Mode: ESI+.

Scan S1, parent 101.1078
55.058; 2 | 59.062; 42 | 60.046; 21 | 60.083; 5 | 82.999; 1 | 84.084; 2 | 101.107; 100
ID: C5H13N2+; most likely C5H12N2 as [M+H]+. No structure assigned. tR 520 s.

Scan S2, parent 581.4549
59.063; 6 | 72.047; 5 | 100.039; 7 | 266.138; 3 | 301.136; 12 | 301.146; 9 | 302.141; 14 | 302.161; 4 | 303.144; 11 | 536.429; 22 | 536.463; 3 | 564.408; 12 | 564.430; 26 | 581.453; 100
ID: Mass differences fit NH3 to 564.430. Fragments with one fitting formula: 100.039 C4H6NO2+. No formula scored well. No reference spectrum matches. tR 317 s.

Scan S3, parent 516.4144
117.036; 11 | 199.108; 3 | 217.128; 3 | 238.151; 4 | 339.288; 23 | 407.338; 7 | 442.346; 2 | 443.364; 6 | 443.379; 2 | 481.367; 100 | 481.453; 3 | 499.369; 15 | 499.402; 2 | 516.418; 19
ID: Tentative formulas, best first: C31H54N3O3+ (51% of fragment height). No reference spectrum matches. tR 302 s.

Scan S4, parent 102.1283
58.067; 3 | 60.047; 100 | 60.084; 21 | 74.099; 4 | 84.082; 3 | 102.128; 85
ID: Tentative composition C6H16N+. tR 422 s.

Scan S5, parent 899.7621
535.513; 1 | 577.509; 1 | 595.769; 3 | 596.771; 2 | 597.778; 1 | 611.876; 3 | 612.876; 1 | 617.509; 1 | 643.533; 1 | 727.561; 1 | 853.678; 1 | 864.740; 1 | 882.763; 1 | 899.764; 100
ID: Composition C55H104NaO7+; not identified further. This ion alone may not settle the call. tR 580 s.

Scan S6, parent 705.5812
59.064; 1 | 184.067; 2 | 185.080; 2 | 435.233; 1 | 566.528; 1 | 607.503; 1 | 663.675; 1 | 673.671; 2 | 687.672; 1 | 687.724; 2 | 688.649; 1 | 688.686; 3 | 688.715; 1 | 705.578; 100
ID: Composition C42H82NaO4S+; not identified further. This ion alone may not settle the call. tR 599 s.

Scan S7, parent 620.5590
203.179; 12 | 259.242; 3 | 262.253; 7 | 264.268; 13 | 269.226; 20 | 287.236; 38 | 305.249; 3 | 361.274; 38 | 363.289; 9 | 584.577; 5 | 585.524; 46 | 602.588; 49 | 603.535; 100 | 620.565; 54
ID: Mass differences fit NH3 to 603.535, H2O + NH3 to 585.524. No formula scored well. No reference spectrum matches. tR 481 s.

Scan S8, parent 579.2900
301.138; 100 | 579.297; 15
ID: Tentative composition C32H44NaO8+. (p = 0.84). tR 360 s.
Annotated peaks: m/z 301.138 C16H22NaO4+; m/z 579.297 C32H44NaO8+ precursor

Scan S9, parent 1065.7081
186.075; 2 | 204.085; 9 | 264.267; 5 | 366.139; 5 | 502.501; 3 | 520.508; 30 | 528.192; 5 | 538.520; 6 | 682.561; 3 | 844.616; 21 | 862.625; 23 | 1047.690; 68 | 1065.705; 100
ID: [M+H]+ of C54H100N2O18; a weak lead is CCCCCCCCCCCCCC=CC(O)C(COC1OC(CO)C(OC2OC(CO)C(O)C(OC3OC(CO)C(O)C(O)C3NC(C)=O)C2O)C(O)C1O)NC(=O)CCCCCCCCCCCCCCC or something close to it. (p = 0.52). tR 334 s.
Chance of each structure for C54H100N2O18 [M+H]+: 0.15 GA2 d18:1/16:0, CCCCCCCCCCCCCC=CC(O)C(COC1OC(CO)C(OC2OC(CO)C(OC3OC(CO)C(O)C(O)C3NC(C)=O)C(O)C2O)C(O)C1O)NC(=O)CCCCCCCCCCCCCCC; 0.08 CCCCCCCCCCCCCC=CC(O)C(COC1OC(CO)C(OC2OC(CO)C(O)C(OC3OC(CO)C(O)C(O)C3NC(C)=O)C2O)C(O)C1O)NC(=O)CCCCCCCCCCCCCCC; 0.77 not listed
Annotated peaks: m/z 204.085 C8H14NO5+; m/z 264.267 C18H34N+; m/z 366.139 C14H24NO10+; m/z 502.501 C34H64NO+; m/z 682.561 C40H76NO7+; m/z 844.616 C46H86NO12+; m/z 862.625 C46H88NO13+; m/z 1047.690 C54H99N2O17+; m/z 1065.705 C54H101N2O18+ precursor

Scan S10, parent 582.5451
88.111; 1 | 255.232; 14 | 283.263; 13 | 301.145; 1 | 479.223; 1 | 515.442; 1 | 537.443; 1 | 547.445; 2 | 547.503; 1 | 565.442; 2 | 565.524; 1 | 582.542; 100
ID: Tentative composition C36H72NO4+. (p = 0.66). tR 330 s.
Annotated peaks: m/z 255.232 C16H31O2+; m/z 283.263 C18H35O2+; m/z 582.542 C36H72NO4+ precursor

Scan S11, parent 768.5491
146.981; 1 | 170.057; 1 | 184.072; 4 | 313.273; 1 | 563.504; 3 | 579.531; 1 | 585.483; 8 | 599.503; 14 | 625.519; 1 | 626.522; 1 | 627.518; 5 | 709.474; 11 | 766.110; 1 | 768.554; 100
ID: Likely the lipid PC 33:1 (C41H80NO8P, [M+Na]+). (p = 0.86). tR 376 s.
Annotated peaks: m/z 146.981 C2H5NaO4P+; m/z 313.273 C19H37O3+; m/z 709.474 C38H71NaO8P+; m/z 768.554 C41H80NNaO8P+ precursor

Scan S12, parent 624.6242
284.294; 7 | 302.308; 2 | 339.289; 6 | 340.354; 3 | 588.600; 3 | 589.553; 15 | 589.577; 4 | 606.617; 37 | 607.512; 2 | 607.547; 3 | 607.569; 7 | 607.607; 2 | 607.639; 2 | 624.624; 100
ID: A weak lead: Cer 40:0;O2, C40H81NO3, [M+H]+. (p = 0.60). tR 518 s.
Annotated peaks: m/z 284.294 C18H38NO+; m/z 339.289 C21H39O3+; m/z 340.354 C22H46NO+; m/z 606.617 C40H80NO2+; m/z 624.624 C40H82NO3+ precursor

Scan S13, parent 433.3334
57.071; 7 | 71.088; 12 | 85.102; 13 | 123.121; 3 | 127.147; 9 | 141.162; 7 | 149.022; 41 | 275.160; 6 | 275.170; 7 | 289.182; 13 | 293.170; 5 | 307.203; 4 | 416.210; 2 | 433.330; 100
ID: C27H45O4+; most likely C27H44O4 as [M+H]+. No structure assigned. This scan alone may not settle the call. (p = 0.81). tR 305 s.
Chance of each structure for C27H44O4 [M+H]+: 0.11 2-O-decyl 1-O-nonyl benzene-1,2-dicarboxylate, CCCCCCCCCCOC(=O)c1ccccc1C(=O)OCCCCCCCCC; 0.89 not listed
Annotated peaks: m/z 85.102 C6H13+; m/z 127.147 C9H19+; m/z 141.162 C10H21+; m/z 149.022 C8H5O3+; m/z 433.330 C27H45O4+ precursor

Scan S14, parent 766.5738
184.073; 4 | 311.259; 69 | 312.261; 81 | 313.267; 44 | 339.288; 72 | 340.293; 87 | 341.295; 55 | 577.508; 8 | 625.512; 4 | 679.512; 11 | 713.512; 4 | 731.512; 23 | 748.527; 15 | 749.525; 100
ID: Tentative composition C44H81NO7P+. tR 308 s.

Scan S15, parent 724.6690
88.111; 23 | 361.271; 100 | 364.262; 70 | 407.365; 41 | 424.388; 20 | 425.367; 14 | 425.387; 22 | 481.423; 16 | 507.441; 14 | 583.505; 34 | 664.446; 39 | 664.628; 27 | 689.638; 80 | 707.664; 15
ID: Fragments with one fitting formula: 88.111 C5H14N+. Tentative formulas, best first: C47H86N3O2+ (74% of fragment height). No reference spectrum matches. tR 554 s.

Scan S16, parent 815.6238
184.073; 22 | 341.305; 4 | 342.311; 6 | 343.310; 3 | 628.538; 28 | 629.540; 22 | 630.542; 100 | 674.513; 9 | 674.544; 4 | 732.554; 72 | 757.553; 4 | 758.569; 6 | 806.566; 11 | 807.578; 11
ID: Tentative composition C45H88N2O8P+. tR 361 s.
Annotated peaks: m/z 184.073 C5H15NO4P+; m/z 630.542 C40H72NO4+; m/z 674.513 C37H73NO7P+; m/z 732.554 C40H79NO8P+; m/z 758.569 C42H81NO8P+

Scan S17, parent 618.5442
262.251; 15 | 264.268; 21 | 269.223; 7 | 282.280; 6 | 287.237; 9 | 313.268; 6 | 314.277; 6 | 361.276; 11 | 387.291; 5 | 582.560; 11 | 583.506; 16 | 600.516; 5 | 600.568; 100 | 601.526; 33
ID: Tentative composition C39H72NO4+. tR 453 s.

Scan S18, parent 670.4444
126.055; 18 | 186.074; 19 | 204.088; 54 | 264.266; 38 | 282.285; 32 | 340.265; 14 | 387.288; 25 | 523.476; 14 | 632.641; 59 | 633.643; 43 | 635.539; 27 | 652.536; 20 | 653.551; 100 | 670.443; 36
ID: Fragments with one fitting formula: 126.055 C6H8NO2+. No formula scored well. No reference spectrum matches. tR 463 s.

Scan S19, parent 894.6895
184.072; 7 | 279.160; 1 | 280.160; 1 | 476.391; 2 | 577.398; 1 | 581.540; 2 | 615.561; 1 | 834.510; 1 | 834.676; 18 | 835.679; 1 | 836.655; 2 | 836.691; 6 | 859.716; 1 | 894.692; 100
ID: Tentative composition C52H97NO8P+. This scan alone may not settle the call. tR 502 s.

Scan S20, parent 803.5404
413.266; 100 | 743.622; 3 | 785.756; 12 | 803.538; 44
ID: Tentative composition C48H76NaO8+. (p = 0.81). tR 575 s.

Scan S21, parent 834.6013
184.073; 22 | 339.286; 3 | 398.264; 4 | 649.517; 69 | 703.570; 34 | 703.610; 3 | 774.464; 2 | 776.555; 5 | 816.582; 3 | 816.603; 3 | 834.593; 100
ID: C48H85NO8P+; most likely C48H84NO8P as [M+H]+. No structure assigned. Class: Glycerophospholipids. (p = 0.88). tR 344 s.
Annotated peaks: m/z 184.073 C5H15NO4P+; m/z 339.286 C21H39O3+; m/z 398.264 C18H41NO6P+; m/z 776.555 C45H79NO7P+; m/z 816.582 C48H83NO7P+; m/z 834.593 C48H85NO8P+ precursor

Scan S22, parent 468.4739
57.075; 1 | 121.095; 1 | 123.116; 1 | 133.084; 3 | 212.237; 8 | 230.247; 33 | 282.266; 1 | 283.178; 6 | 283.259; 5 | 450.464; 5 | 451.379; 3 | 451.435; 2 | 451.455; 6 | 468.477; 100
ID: Mass differences fit H2O to 450.464. Tentative formulas, best first: C30H62NO2+ (52% of fragment height). If right, neutral C30H61NO2, [M+H]+. Assuming C30H62NO2+: peaks explained: 450.464 C30H60NO+, 230.247 C14H32NO+, 212.237 C14H30N+. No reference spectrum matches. tR 407 s.

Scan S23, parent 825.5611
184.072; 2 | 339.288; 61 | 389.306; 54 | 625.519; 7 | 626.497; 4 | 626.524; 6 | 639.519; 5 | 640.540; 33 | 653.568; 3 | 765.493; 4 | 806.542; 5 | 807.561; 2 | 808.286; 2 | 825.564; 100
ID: Tentative composition C46H82O10P+. tR 343 s.
Annotated peaks: m/z 339.288 C21H39O3+; m/z 389.306 C25H41O3+; m/z 626.524 C41H70O4+•; m/z 639.519 C38H71O7+; m/z 640.540 C42H72O4+•; m/z 653.568 C40H77O6+; m/z 825.564 C46H82O10P+ precursor

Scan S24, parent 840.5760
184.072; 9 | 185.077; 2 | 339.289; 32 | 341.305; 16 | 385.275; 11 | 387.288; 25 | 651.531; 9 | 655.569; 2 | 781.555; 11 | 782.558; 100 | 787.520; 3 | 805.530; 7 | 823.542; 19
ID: Composition C46H83NO10P+; not identified further. (p = 0.99). tR 336 s.
Annotated peaks: m/z 184.072 C5H15NO4P+; m/z 339.289 C21H39O3+; m/z 341.305 C21H41O3+; m/z 385.275 C25H37O3+; m/z 387.288 C25H39O3+; m/z 781.555 C44H80NO8P+•; m/z 805.530 C46H78O9P+; m/z 823.542 C46H80O10P+

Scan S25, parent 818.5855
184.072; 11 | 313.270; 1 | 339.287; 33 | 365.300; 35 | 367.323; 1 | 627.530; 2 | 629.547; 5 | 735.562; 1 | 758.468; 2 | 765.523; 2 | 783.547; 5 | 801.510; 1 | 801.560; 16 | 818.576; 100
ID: Mass differences fit NH3 to 801.560, H2O + NH3 to 783.547. No formula scored well. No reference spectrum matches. tR 354 s.

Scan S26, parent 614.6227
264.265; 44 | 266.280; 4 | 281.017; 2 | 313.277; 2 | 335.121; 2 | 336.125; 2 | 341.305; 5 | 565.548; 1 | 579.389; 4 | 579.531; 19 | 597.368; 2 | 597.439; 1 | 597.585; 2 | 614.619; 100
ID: Composition C42H80NO+; not identified further. This ion alone may not settle the call. tR 533 s.

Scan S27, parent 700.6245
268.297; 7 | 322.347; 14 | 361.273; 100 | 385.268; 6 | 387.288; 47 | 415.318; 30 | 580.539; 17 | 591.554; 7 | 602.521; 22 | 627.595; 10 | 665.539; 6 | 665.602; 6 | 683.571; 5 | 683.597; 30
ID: Mass differences fit NH3 to 683.597. Tentative formulas, best first: C45H82NO4+ (81% of fragment height). If right, neutral C45H78O4, [M+NH4]+. Assuming C45H82NO4+: fragment formulas: 683.597 C45H79O4+, 415.318 C27H43O3+, 387.288 C25H39O3+, 361.273 C23H37O3+, 322.347 C22H44N+, 268.297 C18H38N+. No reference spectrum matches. tR 535 s.

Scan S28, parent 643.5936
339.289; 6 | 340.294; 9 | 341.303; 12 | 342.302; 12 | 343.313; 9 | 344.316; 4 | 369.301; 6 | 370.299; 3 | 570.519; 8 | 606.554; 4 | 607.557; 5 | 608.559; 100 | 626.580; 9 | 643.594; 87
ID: Tentative composition C38H79N2O5+. (p = 0.69). tR 509 s.
Annotated peaks: m/z 339.289 C21H39O3+; m/z 341.303 C21H41O3+; m/z 342.302 C23H38N2+•; m/z 608.559 C38H74NO4+; m/z 643.594 C38H79N2O5+ precursor

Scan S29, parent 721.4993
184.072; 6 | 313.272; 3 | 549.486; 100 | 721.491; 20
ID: Tentative composition C38H74O10P+. Class: Glycerophospholipids. (p = 0.68). tR 320 s.
Annotated peaks: m/z 549.486 C35H65O4+; m/z 721.491 C38H74O10P+ precursor

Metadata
Organism: Mus musculus
Method: QTOF positive mode
Material: macrophages
Genotype: RAGE knockout
Treatment: adipocyte conditioned medium, palmitate + oleate
Data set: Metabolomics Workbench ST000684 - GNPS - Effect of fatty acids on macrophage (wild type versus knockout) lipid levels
